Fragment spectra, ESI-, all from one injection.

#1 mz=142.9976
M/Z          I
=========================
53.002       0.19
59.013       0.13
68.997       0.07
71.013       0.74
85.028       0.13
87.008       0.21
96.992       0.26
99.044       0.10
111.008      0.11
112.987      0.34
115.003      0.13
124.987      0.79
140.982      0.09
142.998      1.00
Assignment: Losses from the precursor: H2O to 124.987, CO to 115.003, CH2O to 112.987, CH2O2 to 96.992. Energy setting: 27.5.

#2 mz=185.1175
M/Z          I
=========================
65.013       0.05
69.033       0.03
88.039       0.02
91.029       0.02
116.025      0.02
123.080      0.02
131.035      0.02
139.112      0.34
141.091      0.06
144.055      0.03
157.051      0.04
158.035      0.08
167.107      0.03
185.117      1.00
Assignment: Losses from the precursor: CH2O2 to 139.112. Energy setting: 27.5.

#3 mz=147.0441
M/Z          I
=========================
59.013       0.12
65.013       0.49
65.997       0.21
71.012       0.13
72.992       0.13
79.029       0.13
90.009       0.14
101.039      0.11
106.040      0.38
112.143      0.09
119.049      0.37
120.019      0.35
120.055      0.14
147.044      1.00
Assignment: Losses from the precursor: CO to 119.049, CH2O2 to 101.039. Energy setting: 27.5.

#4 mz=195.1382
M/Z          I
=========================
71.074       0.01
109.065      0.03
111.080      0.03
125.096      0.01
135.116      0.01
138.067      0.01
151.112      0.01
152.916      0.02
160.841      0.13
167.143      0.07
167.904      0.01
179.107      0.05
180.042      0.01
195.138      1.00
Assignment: Losses from the precursor: CO to 167.143. Fragments with one fitting formula: 138.067 C6H8N3O-. Energy setting: 27.5.

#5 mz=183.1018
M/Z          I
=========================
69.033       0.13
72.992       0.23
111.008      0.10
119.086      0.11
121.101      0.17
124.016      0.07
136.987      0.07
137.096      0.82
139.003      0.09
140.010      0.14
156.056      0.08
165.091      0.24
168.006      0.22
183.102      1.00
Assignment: Losses from the precursor: H2O to 165.091, CH2O2 to 137.096, CH2O2 + H2O to 119.086. Energy setting: 27.5.

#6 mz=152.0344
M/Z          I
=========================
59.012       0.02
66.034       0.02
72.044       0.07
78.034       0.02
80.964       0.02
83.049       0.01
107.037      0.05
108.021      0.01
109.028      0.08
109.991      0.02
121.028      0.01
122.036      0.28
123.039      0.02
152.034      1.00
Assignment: Losses from the precursor: HNCO to 109.028. Fragments with one fitting formula: 122.036 C5H4N3O-, 107.037 C4H3N4-. Energy setting: 27.5.

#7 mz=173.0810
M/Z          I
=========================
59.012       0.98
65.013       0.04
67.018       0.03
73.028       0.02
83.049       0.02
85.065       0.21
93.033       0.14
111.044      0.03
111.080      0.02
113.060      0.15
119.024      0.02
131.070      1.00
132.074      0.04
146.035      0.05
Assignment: Losses from the precursor: C2H2O to 131.070, C2H4O2 to 113.060. Energy setting: 27.5.

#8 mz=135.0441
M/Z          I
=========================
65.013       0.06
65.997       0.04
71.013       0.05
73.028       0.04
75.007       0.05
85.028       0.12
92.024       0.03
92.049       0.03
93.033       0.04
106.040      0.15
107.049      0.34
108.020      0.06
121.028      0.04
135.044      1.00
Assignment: Losses from the precursor: CO to 107.049, C2H2O to 93.033. Energy setting: 27.5.

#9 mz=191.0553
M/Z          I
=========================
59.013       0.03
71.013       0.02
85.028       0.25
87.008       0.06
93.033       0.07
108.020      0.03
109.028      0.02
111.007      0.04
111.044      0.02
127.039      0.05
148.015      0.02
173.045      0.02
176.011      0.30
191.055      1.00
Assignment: Best ion formula, uncertain: C7H11O6-. This spectrum alone may not be enough to confirm it. Energy setting: 27.5.

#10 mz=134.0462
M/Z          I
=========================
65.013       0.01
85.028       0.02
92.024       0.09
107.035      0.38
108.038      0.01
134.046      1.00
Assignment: Tentative formulas, best first: C4H8NO4- 0.23. Losses from the precursor: HCN to 107.035. Fragments with one fitting formula: 107.035 C3H7O4-. Energy setting: 27.5.

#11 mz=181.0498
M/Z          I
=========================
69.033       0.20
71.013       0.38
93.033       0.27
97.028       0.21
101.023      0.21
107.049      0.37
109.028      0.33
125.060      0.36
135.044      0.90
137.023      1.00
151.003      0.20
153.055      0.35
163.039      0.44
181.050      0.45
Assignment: Losses from the precursor: H2O to 163.039, CO to 153.055, CH2O2 to 135.044, C2H2O3 to 107.049. Energy setting: 27.5.

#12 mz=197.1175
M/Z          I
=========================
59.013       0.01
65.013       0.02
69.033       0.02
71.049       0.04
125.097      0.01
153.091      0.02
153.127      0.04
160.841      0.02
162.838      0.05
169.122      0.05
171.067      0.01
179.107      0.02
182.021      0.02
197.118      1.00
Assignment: Losses from the precursor: H2O to 179.107, CO to 169.122, CO2 to 153.127. Energy setting: 27.5.

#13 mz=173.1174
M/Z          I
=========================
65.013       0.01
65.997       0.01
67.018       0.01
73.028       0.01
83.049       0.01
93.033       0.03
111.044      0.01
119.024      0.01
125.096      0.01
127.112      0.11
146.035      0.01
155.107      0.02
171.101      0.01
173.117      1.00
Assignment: Losses from the precursor: H2O to 155.107, CH2O2 to 127.112. Energy setting: 27.5.

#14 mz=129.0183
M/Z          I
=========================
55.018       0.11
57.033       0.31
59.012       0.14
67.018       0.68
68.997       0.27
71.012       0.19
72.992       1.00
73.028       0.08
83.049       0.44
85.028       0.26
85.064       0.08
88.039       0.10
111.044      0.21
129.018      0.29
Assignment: Losses from the precursor: CO2 to 85.028, C2H4O2 to 68.997, C2H2O3 to 55.018. Energy setting: 27.5.

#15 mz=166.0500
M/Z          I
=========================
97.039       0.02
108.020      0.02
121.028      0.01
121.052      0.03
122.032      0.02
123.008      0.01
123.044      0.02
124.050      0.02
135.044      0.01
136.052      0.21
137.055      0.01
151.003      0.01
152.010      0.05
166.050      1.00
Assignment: Fragments with one fitting formula: 121.052 C5H5N4-, 108.020 C4H2N3O-. Energy setting: 27.5.

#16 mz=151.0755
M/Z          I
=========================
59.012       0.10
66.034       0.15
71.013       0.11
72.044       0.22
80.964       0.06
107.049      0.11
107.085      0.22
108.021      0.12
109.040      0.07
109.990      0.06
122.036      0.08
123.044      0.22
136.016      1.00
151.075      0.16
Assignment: Losses from the precursor: C2H4 to 123.044, CO2 to 107.085. Fragments with one fitting formula: 122.036 C5H4N3O-, 108.021 C4H2N3O-. Energy setting: 27.5.

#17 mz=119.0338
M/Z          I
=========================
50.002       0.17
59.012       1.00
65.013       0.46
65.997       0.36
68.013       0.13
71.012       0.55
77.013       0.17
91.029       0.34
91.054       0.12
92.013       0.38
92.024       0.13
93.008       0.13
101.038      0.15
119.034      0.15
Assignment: The ion at 59.012 would be the monomer if this is a proton-bound dimer. Losses from the precursor: HCN to 92.024, C2H4O2 to 59.012. Energy setting: 27.5.

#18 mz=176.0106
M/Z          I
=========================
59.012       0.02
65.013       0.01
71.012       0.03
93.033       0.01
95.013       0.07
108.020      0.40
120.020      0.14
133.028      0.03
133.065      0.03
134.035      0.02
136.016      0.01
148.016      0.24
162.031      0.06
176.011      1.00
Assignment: Losses from the precursor: CO to 148.016. Energy setting: 27.5.

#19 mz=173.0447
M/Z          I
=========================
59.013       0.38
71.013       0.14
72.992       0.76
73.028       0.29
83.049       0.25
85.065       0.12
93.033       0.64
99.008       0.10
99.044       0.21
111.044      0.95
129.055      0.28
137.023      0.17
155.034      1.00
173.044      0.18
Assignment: Losses from the precursor: H2O to 155.034, 2 H2O to 137.023, CO2 to 129.055, C2H2O3 to 99.044. Energy setting: 27.5.

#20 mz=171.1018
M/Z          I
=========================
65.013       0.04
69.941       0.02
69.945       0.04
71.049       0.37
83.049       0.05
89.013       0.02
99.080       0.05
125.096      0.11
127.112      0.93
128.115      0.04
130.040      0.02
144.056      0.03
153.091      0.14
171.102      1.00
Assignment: Losses from the precursor: H2O to 153.091, CO2 to 127.112, CH2O2 to 125.096. Energy setting: 27.5.

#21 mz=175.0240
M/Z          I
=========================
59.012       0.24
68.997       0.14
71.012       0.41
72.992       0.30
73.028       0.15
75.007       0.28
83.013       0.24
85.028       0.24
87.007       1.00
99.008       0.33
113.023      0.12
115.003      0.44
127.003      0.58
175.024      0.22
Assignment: Best ion formula, uncertain: C6H7O6-. Energy setting: 27.5.

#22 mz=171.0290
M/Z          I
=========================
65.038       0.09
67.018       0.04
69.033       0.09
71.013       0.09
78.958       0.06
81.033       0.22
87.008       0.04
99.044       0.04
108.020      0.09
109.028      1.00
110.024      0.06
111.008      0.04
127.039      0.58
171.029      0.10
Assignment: Losses from the precursor: CO2 to 127.039. Fragments with one fitting formula: 108.020 C4H2N3O-. Energy setting: 27.5.

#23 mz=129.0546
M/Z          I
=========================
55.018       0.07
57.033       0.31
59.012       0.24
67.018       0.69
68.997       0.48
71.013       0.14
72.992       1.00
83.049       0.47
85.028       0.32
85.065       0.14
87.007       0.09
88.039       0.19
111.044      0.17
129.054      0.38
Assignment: Losses from the precursor: H2O to 111.044, CO2 to 85.065, CH2O2 to 83.049, C4H8 to 72.992. Energy setting: 27.5.

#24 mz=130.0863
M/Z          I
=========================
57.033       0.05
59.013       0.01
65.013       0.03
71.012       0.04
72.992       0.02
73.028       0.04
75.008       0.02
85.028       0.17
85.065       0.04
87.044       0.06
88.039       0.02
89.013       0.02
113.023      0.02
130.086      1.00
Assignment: Losses from the precursor: C3H6 to 88.039, CH3NO to 85.065, C2H7N to 85.028, C3H9N to 71.012. Energy setting: 27.5.

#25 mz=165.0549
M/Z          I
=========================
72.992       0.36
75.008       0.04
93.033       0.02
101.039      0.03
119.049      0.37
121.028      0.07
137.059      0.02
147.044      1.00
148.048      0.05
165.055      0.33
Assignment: Losses from the precursor: H2O to 147.044, CH2O2 to 119.049. Energy setting: 27.5.

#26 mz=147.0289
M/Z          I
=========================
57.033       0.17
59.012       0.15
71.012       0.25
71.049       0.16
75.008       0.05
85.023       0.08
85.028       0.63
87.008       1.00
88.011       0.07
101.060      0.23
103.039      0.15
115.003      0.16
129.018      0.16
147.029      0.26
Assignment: Losses from the precursor: H2O to 129.018, CH4O to 115.003, CO2 to 103.039, C2H4O2 to 87.008. Energy setting: 27.5.

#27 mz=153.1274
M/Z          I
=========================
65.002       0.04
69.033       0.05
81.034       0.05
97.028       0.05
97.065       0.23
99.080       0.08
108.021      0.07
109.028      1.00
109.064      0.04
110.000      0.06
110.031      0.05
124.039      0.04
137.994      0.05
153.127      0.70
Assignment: Losses from the precursor: C4H8 to 97.065. Energy setting: 27.5.

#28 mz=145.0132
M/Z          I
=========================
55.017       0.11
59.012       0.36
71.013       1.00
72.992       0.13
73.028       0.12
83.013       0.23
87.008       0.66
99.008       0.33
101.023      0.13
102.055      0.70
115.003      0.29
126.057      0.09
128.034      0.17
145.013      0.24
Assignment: Losses from the precursor: CH2O to 115.003, CH2O2 to 99.008, C2H2O3 to 71.013, C3H2O3 to 59.012. Energy setting: 27.5.

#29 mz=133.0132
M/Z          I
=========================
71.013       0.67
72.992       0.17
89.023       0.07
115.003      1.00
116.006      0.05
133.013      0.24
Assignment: Losses from the precursor: H2O to 115.003, C2H4O2 to 72.992. Energy setting: 27.5.

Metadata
Species named by the depositors: Hydrangea macrophylla
MS platform: Q Exactive
Project: Reference metabolome of Hydrangea macrophylla, several tissues, redundant spectra removed
